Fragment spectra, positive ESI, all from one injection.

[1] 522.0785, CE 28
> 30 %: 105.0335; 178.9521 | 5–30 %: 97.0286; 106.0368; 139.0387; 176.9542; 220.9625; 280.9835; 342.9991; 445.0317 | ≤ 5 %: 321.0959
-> Low-mass fragments fit 139.0387 C7H7O3+, 97.0286 C5H5O2+.

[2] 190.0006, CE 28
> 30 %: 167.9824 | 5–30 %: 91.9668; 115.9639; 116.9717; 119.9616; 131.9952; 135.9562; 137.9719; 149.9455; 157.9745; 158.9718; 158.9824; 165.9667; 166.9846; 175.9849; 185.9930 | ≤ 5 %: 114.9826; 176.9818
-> Likely inorganic or metal-containing ion. (p = 0.80).

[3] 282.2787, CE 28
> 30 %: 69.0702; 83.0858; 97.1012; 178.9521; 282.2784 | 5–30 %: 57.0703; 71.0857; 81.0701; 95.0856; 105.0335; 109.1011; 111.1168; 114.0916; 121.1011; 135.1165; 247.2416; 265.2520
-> Peaks explained: 83.0858 C6H11+, 69.0702 C5H9+. Composition C18H36NO+; not identified further. Likely class: Fatty Acyls. (p = 1.00).

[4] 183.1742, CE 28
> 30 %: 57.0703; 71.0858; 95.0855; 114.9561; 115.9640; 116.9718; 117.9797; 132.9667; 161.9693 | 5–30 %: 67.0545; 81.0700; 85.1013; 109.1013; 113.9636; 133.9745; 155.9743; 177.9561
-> Fragments: 95.0855 C7H11+, 85.1013 C6H13+, 71.0858 C5H11+, 57.0703 C4H9+. [M+H-H2O]+ of C12H24O2; a weak lead is Dodecanoic acid, CCCCCCCCCCCC(=O)O or something close to it. Some main peaks are unassigned, so the spectrum may be mixed.

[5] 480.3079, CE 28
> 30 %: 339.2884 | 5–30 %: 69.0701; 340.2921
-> Fragment formulas: 339.2884 C21H39O3+, 69.0701 C5H9+. Composition C23H47NO7P+; not identified further. Likely class: Glycerophospholipids. (p = 1.00).

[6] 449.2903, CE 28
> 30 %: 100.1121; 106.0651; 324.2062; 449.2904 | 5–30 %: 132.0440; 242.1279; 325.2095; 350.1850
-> Assigned ions: 324.2062 C20H26N3O+, 106.0651 C7H8N+, 100.1121 C6H14N+. Likely O=C(Nc1ccc(Cc2ccc(NC(=O)NC3CCCCC3)cc2)cc1)NC1CCCCC1 (C27H36N4O2, [M+H]+). Likely class: Benzene and substituted derivatives. (p = 0.74).
Chance of each structure for C27H36N4O2 [M+H]+: O=C(Nc1ccc(Cc2ccc(NC(=O)NC3CCCCC3)cc2)cc1)NC1CCCCC1, p=74% | other, p=26%

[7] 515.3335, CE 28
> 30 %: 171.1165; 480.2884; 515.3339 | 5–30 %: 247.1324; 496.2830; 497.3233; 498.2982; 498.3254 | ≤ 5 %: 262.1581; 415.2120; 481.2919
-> Neutral losses: H2O to 497.3233. Low-mass fragments fit 171.1165 C13H15+.

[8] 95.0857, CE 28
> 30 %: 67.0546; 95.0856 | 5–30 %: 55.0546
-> Composition C7H11+; not identified further. May be an in-source fragment. (p = 0.96).

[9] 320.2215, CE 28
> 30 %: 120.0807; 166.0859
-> Fragment formulas: 166.0859 C9H12NO2+, 120.0807 C8H10N+. Likely Phe-C10:0, CCCCCCCCCC(=O)NC(Cc1ccccc1)C(=O)O (C19H29NO3, [M+H]+). Likely class: Carboxylic acids and derivatives. (p = 0.78).
Chance of each structure for C19H29NO3 [M+H]+: Phe-C10:0, CCCCCCCCCC(=O)NC(Cc1ccccc1)C(=O)O, p=78% | other, p=22%

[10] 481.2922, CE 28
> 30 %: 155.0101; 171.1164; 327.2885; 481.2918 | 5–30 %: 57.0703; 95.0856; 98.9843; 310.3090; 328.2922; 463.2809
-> Fragments: 463.2809 C23H44O7P+, 327.2885 C20H39O3+, 171.1164 C13H15+, 155.0101 C3H8O5P+, 95.0856 C7H11+, 57.0703 C4H9+. Tentative composition C23H46O8P+. (p = 0.66).

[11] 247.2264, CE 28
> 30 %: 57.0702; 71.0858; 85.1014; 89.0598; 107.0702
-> [M+H]+ of C14H30O3; a weak lead is 2-(2-decoxyethoxy)ethanol, CCCCCCCCCCOCCOCCO or something close to it. Likely class: Organooxygen compounds. (p = 0.69).
Chance of each structure for C14H30O3 [M+H]+: 2-(2-decoxyethoxy)ethanol, CCCCCCCCCCOCCOCCO, p=69% | other, p=31%

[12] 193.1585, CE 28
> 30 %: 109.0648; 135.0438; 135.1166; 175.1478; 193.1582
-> Peaks explained: 175.1478 C13H19+, 135.1166 C10H15+, 109.0648 C7H9O+. Ion C13H21O+, likely [M+H]+ of C13H20O; structure open. (p = 0.82).
Chance of each structure for C13H20O [M+H]+: Ionone, CC(=O)C=CC1C(C)=CCCC1(C)C, p=30% | beta-ionone, CC(=O)C=CC1=C(C)CCCC1(C)C, p=22% | CC(=O)CCC1=C(C)C=CCC1(C)C, p=6% | other, p=42%

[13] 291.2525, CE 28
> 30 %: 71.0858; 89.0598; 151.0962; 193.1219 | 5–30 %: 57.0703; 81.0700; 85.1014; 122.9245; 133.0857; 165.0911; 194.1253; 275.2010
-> Peaks explained: 151.0962 C6H15O4+, 71.0858 C5H11+. Ion C16H35O4+, likely [M+H]+ of C16H34O4; structure open. Likely class: Organooxygen compounds. (p = 0.90).
Chance of each structure for C16H34O4 [M+H]+: 2-[2-(2-decoxyethoxy)ethoxy]ethanol, CCCCCCCCCCOCCOCCOCCO, p=43% | other, p=57%

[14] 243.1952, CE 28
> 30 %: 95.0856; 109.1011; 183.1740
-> Assigned ions: 183.1740 C12H23O+, 109.1011 C8H13+, 95.0856 C7H11+. Ion C14H27O3+, likely [M+H]+ of C14H26O3; structure open. (p = 0.85).
Chance of each structure for C14H26O3 [M+H]+: 3-oxotetradecanoic acid, CCCCCCCCCCCC(=O)CC(=O)O, p=12% | other, p=88%

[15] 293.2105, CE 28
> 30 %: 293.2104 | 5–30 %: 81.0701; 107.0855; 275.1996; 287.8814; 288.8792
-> Fragment formulas: 275.1996 C18H27O2+, 107.0855 C8H11+, 81.0701 C6H9+. Ion C18H29O3+, likely [M+H]+ of C18H28O3; structure open. (p = 0.87).
